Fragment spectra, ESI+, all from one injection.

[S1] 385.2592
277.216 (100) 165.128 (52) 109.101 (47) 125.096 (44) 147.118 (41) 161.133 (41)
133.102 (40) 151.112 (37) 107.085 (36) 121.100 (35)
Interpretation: Low-mass fragments fit 165.128 C11H17O+, 161.133 C12H17+, 151.112 C10H15O+, 147.118 C11H15+, 133.102 C10H13+, 109.101 C8H13+, 107.085 C8H11+. RT = 5.5 min

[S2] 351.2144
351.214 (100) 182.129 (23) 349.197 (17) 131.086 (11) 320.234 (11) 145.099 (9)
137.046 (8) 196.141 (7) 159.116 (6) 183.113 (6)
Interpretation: The ion is C18H32NaO5+. This ion alone may not settle the call. RT = 5.5 min

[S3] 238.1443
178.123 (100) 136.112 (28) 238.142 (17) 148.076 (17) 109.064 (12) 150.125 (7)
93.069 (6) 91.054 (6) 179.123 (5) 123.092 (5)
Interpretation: C13H20NO3+; most likely C13H19NO3 as [M+H]+. No structure assigned. RT = 5.5 min.
Peaks:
  91.054 = C7H7+
  93.069 = C7H9+
  109.064 = C7H9O+
  136.112 = C9H14N+
  148.076 = C9H10NO+
  178.123 = C11H16NO+
  238.142 = C13H20NO3+ (precursor)

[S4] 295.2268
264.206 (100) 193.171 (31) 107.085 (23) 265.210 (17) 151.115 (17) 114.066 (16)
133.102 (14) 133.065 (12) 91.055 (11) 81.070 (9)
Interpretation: The ion is C18H31O3+. This scan alone may not settle the call. RT = 5.6 min

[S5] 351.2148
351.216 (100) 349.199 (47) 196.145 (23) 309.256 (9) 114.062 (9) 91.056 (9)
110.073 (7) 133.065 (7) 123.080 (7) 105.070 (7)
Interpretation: Tentative composition C18H32NaO5+. This ion alone may not settle the call. RT = 5.6 min.
Peaks:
  105.070 = C8H9+
  123.080 = C8H11O+
  133.065 = C9H9O+
  351.216 = C18H32NaO5+ (precursor)

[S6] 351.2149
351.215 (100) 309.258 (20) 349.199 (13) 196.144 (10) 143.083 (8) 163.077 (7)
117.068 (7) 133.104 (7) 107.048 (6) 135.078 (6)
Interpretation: The ion is C18H32NaO5+. This ion alone may not settle the call. RT = 5.6 min

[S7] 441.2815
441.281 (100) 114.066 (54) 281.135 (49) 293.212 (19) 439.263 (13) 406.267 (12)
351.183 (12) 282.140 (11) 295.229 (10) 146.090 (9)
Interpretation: Low-mass fragments fit 114.066 C4H8N3O+. RT = 5.6 min

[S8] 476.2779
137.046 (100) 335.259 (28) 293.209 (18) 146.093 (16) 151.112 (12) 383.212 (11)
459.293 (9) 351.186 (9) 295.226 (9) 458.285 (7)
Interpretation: The ion is C23H43NO7P+. This scan alone may not settle the call. RT = 5.7 min

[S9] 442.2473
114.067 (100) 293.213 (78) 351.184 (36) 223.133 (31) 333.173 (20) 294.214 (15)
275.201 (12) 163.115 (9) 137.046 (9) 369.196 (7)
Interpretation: Neutral losses: C3H9NO2 to 351.184. Low-mass fragments fit 137.046 C5H5N4O+, 114.067 C4H8N3O+. RT = 5.7 min

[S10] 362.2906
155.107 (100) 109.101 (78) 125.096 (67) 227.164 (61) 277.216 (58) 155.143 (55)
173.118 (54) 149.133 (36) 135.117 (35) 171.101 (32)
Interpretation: A weak lead: FA 19:1;O3, C19H36O5, [M+NH4]+. RT = 5.7 min.
Peaks:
  109.101 = C8H13+
  125.096 = C8H13O+
  135.117 = C10H15+
  149.133 = C11H17+
  155.107 = C9H15O2+
  155.143 = C10H19O+
  173.118 = C9H17O3+
  277.216 = C18H29O2+

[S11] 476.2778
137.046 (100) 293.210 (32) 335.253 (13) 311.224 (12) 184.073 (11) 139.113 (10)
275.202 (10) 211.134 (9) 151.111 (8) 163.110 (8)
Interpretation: The ion is C23H43NO7P+. This scan alone may not settle the call. RT = 5.8 min

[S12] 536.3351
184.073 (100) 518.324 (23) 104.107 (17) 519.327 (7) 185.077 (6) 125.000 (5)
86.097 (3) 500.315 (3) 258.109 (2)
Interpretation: C26H51NO8P+; most likely C26H50NO8P as [M+H]+. No structure assigned. Class: Glycerophospholipids. RT = 5.8 min.
Peaks:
  104.107 = C5H14NO+
  125.000 = C2H6O4P+
  184.073 = C5H15NO4P+
  518.324 = C26H49NO7P+

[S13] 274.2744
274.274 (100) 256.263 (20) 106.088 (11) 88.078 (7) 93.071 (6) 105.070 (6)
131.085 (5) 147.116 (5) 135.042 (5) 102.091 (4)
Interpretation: The ion is C16H36NO2+. RT = 5.8 min

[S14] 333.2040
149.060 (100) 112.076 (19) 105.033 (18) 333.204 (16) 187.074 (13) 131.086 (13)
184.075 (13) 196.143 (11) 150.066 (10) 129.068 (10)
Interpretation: Tentative composition C18H30NaO4+. This scan alone may not settle the call. RT = 5.9 min.
Candidates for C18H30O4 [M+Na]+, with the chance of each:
  0.10 CCCC1OC2OC3(C)CCC4C(C)CCC(C1C)C24OO3
  0.04 CC(=O)OCC1C(OC(C)=O)CCC2C(C)(C)CCCC12C
  0.86 something else
Peaks:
  105.033 = C7H5O+
  131.086 = C10H11+
  149.060 = C9H9O2+
  187.074 = C10H12NaO2+
  333.204 = C18H30NaO4+ (precursor)

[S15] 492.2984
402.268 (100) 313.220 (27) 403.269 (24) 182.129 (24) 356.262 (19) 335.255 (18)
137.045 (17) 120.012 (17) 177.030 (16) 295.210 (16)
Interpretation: No annotation. RT = 5.9 min

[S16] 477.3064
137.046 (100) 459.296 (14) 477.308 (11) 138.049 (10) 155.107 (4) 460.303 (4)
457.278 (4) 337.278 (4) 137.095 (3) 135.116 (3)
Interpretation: Tentative composition C24H45O9+. RT = 5.9 min

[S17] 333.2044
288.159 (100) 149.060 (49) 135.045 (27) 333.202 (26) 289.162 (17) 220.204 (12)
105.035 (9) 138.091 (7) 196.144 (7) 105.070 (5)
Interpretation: Tentative composition C18H30NaO4+. This scan alone may not settle the call. Some main peaks are unassigned, so the spectrum may be mixed. RT = 5.9 min

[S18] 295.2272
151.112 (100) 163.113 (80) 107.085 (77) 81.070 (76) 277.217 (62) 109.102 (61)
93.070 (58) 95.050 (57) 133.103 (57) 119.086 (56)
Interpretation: C18H31O3+; most likely C18H30O3 as [M+H]+. No structure assigned. RT = 6.2 min.
Peaks:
  81.070 = C6H9+
  93.070 = C7H9+
  95.050 = C6H7O+
  107.085 = C8H11+
  109.102 = C8H13+
  119.086 = C9H11+
  151.112 = C10H15O+
  163.113 = C11H15O+
  277.217 = C18H29O2+

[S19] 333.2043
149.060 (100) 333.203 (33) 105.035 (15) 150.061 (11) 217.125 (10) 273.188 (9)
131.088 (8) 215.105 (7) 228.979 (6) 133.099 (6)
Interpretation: Tentative composition C18H30NaO4+. This scan alone may not settle the call. RT = 6.6 min.
Peaks:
  149.060 = C9H9O2+
  215.105 = C12H16NaO2+
  333.203 = C18H30NaO4+ (precursor)

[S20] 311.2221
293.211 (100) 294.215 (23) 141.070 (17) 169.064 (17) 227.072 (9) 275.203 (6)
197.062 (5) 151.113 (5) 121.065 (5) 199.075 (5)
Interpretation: C18H31O4+; most likely C18H30O4 as [M+H]+. No structure assigned. RT = 6.6 min.
Peaks:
  121.065 = C8H9O+
  141.070 = C11H9+
  151.113 = C10H15O+
  293.211 = C18H29O3+

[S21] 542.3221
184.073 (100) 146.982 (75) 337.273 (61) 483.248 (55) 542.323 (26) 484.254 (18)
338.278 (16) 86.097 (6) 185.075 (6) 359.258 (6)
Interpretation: Tentative composition C26H50NNaO7P+. Class: Glycerophospholipids. RT = 6.7 min.
Peaks:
  86.097 = C5H12N+
  146.982 = C2H5NaO4P+
  337.273 = C21H37O3+
  359.258 = C23H35O3+
  483.248 = C23H41NaO7P+
  542.323 = C26H50NNaO7P+ (precursor)

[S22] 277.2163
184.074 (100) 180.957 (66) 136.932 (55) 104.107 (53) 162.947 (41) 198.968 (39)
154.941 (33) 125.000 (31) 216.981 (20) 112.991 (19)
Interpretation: Not annotated. RT = 6.8 min

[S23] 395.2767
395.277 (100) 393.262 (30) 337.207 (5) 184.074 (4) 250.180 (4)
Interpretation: Tentative composition C21H40NaO5+. RT = 6.9 min

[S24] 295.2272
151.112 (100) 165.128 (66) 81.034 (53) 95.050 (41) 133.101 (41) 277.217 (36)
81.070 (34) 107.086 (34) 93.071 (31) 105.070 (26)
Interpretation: Probably FA 18:3;O, C18H30O3, as [M+H]+. RT = 7.3 min.
Peaks:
  81.034 = C5H5O+
  81.070 = C6H9+
  93.071 = C7H9+
  95.050 = C6H7O+
  105.070 = C8H9+
  107.086 = C8H11+
  133.101 = C10H13+
  151.112 = C10H15O+
  165.128 = C11H17O+
  277.217 = C18H29O2+

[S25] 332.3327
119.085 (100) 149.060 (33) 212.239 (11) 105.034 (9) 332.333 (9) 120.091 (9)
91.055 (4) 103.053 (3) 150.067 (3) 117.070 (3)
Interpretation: [M]+ of C23H42N; probably dodecyl-[(4-ethylphenyl)methyl]-dimethylazanium, CCCCCCCCCCCC[N+](C)(C)Cc1ccc(CC)cc1 or a near isomer. Class: Benzene and substituted derivatives. RT = 7.4 min.
Candidates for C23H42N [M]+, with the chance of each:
  0.75 dodecyl-[(4-ethylphenyl)methyl]-dimethylazanium, CCCCCCCCCCCC[N+](C)(C)Cc1ccc(CC)cc1
  0.25 something else
Peaks:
  91.055 = C7H7+
  119.085 = C9H11+
  212.239 = C14H30N+
  332.333 = C23H42N+ (precursor)

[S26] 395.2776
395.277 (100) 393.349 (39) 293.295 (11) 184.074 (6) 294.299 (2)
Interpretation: The ion is C21H40NaO5+. This ion alone may not settle the call. RT = 7.5 min

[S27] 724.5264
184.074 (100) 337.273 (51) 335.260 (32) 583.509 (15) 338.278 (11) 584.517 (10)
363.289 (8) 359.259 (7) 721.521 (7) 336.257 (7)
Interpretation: Tentative composition C41H75NO7P+. This scan alone may not settle the call. RT = 8.7 min.
Peaks:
  184.074 = C5H15NO4P+
  335.260 = C24H33N+•
  359.259 = C23H35O3+
  363.289 = C23H39O3+
  583.509 = C39H67O3+
  584.517 = C35H71NO3P+

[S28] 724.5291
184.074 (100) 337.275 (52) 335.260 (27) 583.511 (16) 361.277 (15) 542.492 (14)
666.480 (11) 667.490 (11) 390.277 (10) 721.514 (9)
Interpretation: Tentative composition C41H75NO7P+. RT = 8.8 min.
Peaks:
  184.074 = C5H15NO4P+
  337.275 = C21H37O3+
  361.277 = C26H35N+•
  390.277 = C20H41NO4P+
  583.511 = C39H67O3+

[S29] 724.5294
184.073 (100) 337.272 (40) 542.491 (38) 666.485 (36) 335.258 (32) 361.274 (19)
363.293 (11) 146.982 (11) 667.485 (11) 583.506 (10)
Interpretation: Tentative composition C41H75NO7P+. RT = 8.8 min.
Peaks:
  184.073 = C5H15NO4P+
  335.258 = C21H35O3+
  361.274 = C23H37O3+
  363.293 = C26H37N+•
  666.485 = C38H69NO6P+

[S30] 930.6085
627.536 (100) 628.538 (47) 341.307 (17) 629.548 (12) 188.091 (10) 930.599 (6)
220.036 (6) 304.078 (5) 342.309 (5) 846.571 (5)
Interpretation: C49H89NO13P+; most likely C49H88NO13P as [M+H]+. No structure assigned. Class: Glycerophospholipids. RT = 8.9 min.
Candidates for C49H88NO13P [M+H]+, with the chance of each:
  0.30 CCCCCC=CCC=CCC=CCC=CCCCC(=O)OC(COC(=O)CCCCCCCCCCCCCCCCC)COP(=O)(O)OCCNCC1(O)OCC(O)C(O)C1O
  0.70 something else
Peaks:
  188.091 = C8H14NO4+
  341.307 = C21H41O3+
  627.536 = C41H71O4+

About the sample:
Source given for the study: food metagenome
Mass spectrometer: maXis
Sample metadata: setting: solid material, frozen; method: C18 reverse phase UHPLC, ESI positive, Bruker maXis impact HD; material: Salami_dry_or_hard; extract: ethanol-water (19:1)
Dataset: GFOP - Food - Beverage - Data set 1
Keywords: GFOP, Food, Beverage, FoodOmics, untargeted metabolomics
